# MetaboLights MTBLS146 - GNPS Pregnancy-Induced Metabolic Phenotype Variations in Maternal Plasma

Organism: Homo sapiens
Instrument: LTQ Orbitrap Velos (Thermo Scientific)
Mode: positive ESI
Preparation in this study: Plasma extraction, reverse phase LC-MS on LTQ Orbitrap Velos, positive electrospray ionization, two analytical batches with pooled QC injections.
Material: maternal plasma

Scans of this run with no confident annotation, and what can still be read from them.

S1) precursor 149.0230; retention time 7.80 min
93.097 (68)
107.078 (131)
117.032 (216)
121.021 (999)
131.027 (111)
Best ion formula, uncertain: C8H5O3+. This scan alone may not settle the call. Much of the strong signal is not assigned to this ion.

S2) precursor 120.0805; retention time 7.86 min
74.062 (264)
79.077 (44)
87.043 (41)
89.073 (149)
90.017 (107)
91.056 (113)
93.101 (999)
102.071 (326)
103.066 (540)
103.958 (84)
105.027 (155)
Best ion formula, uncertain: C8H10N+. This scan alone may not settle the call. Much of the strong signal is not assigned to this ion.

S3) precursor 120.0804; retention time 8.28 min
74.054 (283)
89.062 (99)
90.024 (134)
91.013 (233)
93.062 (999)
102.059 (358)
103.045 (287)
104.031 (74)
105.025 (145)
Best ion formula, uncertain: C8H10N+. This scan alone may not settle the call. Much of the strong signal is not assigned to this ion.

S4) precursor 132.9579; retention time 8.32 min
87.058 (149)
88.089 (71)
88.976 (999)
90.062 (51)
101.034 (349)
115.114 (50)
Likely inorganic or metal-containing ion. This scan alone may not settle the call.

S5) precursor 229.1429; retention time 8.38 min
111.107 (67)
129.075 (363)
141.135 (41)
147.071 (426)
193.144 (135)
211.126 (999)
Best ion formula, uncertain: C12H21O4+. This scan alone may not settle the call. Much of the strong signal is not assigned to this ion.

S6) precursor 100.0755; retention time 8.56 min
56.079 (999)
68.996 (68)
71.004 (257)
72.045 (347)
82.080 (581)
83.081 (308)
Best ion formula, uncertain: C5H10NO+. Much of the strong signal is not assigned to this ion.

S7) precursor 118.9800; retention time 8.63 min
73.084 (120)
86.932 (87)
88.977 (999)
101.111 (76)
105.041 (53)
Likely inorganic or metal-containing ion. This scan alone may not settle the call.

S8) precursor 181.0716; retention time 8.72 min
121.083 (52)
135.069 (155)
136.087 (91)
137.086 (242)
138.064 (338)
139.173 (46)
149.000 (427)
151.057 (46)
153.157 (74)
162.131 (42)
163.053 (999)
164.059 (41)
Best ion formula, uncertain: C7H9N4O2+. Much of the strong signal is not assigned to this ion.

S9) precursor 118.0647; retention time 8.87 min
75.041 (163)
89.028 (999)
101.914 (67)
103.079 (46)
Best ion formula, uncertain: C8H8N+. This scan alone may not settle the call. Much of the strong signal is not assigned to this ion.

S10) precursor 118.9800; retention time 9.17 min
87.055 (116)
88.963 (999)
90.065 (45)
Likely inorganic or metal-containing ion. This scan alone may not settle the call.

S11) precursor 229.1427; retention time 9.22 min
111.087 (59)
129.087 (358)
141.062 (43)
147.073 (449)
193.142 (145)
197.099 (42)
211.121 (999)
Best ion formula, uncertain: C12H21O4+. This scan alone may not settle the call. Much of the strong signal is not assigned to this ion.

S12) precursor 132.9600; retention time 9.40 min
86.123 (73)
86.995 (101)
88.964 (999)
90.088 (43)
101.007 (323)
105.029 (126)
Likely inorganic or metal-containing ion. This scan alone may not settle the call.

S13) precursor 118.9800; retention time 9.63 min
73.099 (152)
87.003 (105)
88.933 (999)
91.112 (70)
Likely inorganic or metal-containing ion. This scan alone may not settle the call.

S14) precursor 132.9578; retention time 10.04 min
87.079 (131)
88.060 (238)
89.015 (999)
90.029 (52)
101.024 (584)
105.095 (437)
Likely inorganic or metal-containing ion. This scan alone may not settle the call.

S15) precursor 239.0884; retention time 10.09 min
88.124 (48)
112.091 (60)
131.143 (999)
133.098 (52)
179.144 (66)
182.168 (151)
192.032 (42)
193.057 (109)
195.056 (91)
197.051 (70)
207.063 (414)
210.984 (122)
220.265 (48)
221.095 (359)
Likely siloxane background ion. This scan alone may not settle the call.
